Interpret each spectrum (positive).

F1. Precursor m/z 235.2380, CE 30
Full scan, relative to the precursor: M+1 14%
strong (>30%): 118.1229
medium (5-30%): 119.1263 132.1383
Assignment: Tentative composition C12H31N2O2+. The call may need more than this one scan. Observed at 10.8 min.
Peaks:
132.1383 C7H18NO+
118.1229 C6H16NO+

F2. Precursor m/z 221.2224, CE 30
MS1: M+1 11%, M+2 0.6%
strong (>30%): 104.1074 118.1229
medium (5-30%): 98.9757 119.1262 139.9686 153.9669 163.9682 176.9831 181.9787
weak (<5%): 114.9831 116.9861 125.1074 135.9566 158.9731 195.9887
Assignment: Small ions: 118.1229 C6H16NO+, 104.1074 C5H14NO+. Possible markers: 104.1074 (choline). Observed at 10.8 min.

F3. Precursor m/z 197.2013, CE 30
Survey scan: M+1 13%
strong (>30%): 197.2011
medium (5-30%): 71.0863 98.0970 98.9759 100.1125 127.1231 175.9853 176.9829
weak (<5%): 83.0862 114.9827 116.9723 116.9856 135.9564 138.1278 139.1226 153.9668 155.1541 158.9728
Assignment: Ion C12H25N2+, likely [M+H]+ of C12H24N2; structure open. Observed at 10.8 min.
Peaks:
197.2011 C12H25N2+ precursor
155.1541 C9H19N2+
139.1226 C8H15N2+
138.1278 C9H16N+
127.1231 C7H15N2+
100.1125 C6H14N+
98.0970 C6H12N+
83.0862 C6H11+
71.0863 C5H11+

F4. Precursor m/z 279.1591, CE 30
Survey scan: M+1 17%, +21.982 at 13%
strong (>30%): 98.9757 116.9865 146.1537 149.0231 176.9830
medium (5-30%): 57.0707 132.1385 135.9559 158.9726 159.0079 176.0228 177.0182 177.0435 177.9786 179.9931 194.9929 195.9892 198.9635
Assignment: Ion formula C16H23O4+; adduct and structure open. Much of the strong signal is not assigned to this ion. Observed at 10.8 min.

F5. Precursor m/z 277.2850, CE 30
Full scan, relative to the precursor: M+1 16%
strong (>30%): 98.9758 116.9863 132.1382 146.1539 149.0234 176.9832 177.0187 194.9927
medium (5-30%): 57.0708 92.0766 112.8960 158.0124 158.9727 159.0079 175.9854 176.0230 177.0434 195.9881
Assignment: Small ions: 132.1382 C7H18NO+. Observed at 10.8 min.

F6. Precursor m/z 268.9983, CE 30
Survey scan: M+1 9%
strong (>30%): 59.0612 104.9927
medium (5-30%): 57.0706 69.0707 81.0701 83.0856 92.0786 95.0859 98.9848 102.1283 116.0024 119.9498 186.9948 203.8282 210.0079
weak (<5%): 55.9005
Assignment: Likely salt cluster ion: C6H9O6Na4+. Observed at 10.9 min.

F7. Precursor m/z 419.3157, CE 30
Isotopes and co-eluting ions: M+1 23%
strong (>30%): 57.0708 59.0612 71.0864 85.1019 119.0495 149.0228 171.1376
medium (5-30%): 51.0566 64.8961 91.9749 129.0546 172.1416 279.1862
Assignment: Tentative composition C26H43O4+. The call may need more than this one scan. Observed at 10.8 min.

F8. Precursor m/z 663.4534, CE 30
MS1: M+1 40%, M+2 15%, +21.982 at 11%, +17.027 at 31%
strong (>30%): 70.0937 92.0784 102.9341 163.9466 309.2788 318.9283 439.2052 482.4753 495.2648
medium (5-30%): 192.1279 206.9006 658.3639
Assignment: Tentative composition C42H64O4P+. This scan alone may not settle the call. Much of the strong signal is not assigned to this ion. Observed at 10.8 min.

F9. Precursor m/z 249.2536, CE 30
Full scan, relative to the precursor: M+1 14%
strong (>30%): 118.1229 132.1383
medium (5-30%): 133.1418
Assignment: Small ions: 132.1383 C7H18NO+, 118.1229 C6H16NO+. Observed at 10.7 min.

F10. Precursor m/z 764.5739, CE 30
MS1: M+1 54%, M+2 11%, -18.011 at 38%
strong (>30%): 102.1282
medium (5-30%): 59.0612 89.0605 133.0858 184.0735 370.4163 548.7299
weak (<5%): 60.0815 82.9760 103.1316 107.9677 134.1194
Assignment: Small ions: 102.1282 C6H16N+, 89.0605 C4H9O2+, 59.0612 C2H7N2+. Observed at 10.8 min.

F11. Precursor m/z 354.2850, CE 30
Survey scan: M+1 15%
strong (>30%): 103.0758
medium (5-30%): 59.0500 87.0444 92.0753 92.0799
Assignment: Ion C17H40NO6+, likely [M+NH4]+ of C17H36O6; structure open. Likely class: Organooxygen compounds. This scan alone may not settle the call. Observed at 10.9 min.
Chance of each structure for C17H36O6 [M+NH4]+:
38% CCCCOCCOCCOCOCCOCCOCCCC
62% something else
Peaks:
103.0758 C5H11O2+
87.0444 C4H7O2+
59.0500 C3H7O+

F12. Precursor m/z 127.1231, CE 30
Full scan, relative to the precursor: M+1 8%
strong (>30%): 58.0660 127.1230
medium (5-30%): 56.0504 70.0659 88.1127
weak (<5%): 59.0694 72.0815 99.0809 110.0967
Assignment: Ion C7H15N2+, likely [M+H]+ of C7H14N2; structure open. Observed at 10.7 min.
Peaks:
127.1230 C7H15N2+ precursor
88.1127 C5H14N+
72.0815 C4H10N+
70.0659 C4H8N+
58.0660 C3H8N+
56.0504 C3H6N+

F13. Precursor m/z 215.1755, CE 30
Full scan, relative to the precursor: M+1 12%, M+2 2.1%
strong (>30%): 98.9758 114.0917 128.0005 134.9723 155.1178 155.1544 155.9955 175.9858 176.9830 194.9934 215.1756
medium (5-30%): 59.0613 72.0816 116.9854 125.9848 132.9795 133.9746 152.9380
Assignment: Tentative composition C11H23N2O2+. The call may need more than this one scan. Much of the strong signal is not assigned to this ion. Observed at 10.6 min.

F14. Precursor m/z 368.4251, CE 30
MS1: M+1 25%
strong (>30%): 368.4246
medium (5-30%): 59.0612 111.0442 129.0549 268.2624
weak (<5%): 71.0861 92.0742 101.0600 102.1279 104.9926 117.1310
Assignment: Small ions: 129.0549 C6H9O3+, 111.0442 C6H7O2+, 102.1279 C6H16N+, 101.0600 C5H9O2+, 71.0861 C5H11+, 59.0612 C2H7N2+. Observed at 10.7 min.

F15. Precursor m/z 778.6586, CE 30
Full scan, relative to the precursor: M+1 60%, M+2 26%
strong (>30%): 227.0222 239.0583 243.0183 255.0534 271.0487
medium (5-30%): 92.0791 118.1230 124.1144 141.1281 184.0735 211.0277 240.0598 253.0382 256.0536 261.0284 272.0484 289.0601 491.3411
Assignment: Small ions: 141.1281 C9H17O+, 118.1230 C6H16NO+. Observed at 10.8 min.

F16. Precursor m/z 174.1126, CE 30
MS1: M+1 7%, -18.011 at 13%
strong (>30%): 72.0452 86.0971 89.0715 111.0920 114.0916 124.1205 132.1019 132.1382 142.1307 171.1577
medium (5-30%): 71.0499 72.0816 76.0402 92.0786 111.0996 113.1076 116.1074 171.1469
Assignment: Ion C8H16NO3+, likely [M+H]+ of C8H15NO3; structure open. Observed at 10.7 min.
Peaks:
132.1019 C6H14NO2+
116.1074 C6H14NO+
114.0916 C6H12NO+
86.0971 C5H12N+
76.0402 C2H6NO2+
72.0816 C4H10N+
72.0452 C3H6NO+
71.0499 C4H7O+

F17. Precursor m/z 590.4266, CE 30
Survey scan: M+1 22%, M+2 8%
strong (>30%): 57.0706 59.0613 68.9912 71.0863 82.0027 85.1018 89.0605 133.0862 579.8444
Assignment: Ion C31H60NO9+, likely [M+NH4]+ of C31H56O9; structure open. This scan alone may not settle the call. Observed at 10.7 min.
Chance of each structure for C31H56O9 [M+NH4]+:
32% CCCCCCCCCc1ccc(OCCOCCOCCOCCOCCOCCOCCOCCO)cc1
68% something else
Peaks:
85.1018 C6H13+
71.0863 C5H11+
57.0706 C4H9+

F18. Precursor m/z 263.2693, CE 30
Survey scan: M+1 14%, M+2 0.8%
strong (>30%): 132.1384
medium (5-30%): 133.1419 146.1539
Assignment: Ion C14H35N2O2+, likely [2M+H]+ of C7H17NO; structure open. Likely class: Organonitrogen compounds. This ion alone may not settle the call. Observed at 10.7 min.
Peaks:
146.1539 C8H20NO+
132.1384 C7H18NO+

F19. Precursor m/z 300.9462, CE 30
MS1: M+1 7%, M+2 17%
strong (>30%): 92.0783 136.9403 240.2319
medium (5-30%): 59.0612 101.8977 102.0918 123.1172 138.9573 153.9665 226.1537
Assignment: Small ions: 59.0612 C2H7N2+. Observed at 10.7 min.

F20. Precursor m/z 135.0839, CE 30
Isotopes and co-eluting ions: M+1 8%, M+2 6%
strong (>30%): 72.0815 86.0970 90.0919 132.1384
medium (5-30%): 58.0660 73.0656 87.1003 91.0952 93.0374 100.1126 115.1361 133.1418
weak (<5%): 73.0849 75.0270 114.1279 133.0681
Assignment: Neutral losses: C3H6 to 93.0374. Small ions: 73.0656 C4H9O+, 72.0815 C4H10N+. Observed at 10.7 min.

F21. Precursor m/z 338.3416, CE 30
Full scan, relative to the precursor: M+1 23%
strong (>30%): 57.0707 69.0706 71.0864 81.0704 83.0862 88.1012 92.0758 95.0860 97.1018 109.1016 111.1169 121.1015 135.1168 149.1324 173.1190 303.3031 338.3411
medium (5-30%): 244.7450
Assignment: Ranked ion formulas (unconfirmed): C22H44NO+ 0.89. If right, neutral C22H43NO, [M+H]+. If C22H44NO+: fragment formulas: 149.1324 C11H17+, 135.1168 C10H15+, 121.1015 C9H13+, 111.1169 C8H15+, 109.1016 C8H13+, 97.1018 C7H13+, 95.0860 C7H11+, 83.0862 C6H11+, 81.0704 C6H9+, 71.0864 C5H11+, 69.0706 C5H9+, 57.0707 C4H9+. Observed at 10.7 min.

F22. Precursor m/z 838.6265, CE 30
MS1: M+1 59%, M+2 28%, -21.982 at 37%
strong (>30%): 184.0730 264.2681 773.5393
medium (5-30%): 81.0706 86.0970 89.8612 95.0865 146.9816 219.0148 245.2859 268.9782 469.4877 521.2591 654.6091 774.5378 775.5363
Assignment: Tentative composition C46H90NNaO8P+. This ion alone may not settle the call. Observed at 10.8 min.
Peaks:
264.2681 C16H35NNa+
184.0730 C9H12O4+•
146.9816 C2H5NaO4P+
95.0865 C7H11+
86.0970 C5H12N+
81.0706 C6H9+

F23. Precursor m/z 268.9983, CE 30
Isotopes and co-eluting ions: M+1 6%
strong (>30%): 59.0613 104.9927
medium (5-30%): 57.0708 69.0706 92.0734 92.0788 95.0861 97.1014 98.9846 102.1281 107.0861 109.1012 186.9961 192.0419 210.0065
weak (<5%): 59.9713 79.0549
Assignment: Likely salt cluster ion: C6H9O6Na4+. Observed at 10.6 min.

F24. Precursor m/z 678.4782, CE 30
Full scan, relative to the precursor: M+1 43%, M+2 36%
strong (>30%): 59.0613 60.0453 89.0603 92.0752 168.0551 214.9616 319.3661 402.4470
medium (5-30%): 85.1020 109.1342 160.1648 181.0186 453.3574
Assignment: Tentative composition C35H68NO11+. This scan alone may not settle the call. Observed at 10.7 min.

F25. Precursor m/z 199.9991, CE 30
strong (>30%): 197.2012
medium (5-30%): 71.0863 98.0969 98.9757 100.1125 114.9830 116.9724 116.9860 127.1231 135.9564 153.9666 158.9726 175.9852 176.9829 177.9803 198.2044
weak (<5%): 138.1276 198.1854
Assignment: Unassigned. The spectrum may be mixed. Observed at 10.8 min.

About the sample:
Organism or sample type: Homo sapiens
Mass spectrometer: Thermo Q Exactive Orbitrap
Study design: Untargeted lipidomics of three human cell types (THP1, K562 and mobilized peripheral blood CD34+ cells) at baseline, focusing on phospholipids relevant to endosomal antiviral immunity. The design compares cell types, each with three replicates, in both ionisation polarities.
Material: cultured cells
Strain: mobilized peripheral blood CD34+ cells
Run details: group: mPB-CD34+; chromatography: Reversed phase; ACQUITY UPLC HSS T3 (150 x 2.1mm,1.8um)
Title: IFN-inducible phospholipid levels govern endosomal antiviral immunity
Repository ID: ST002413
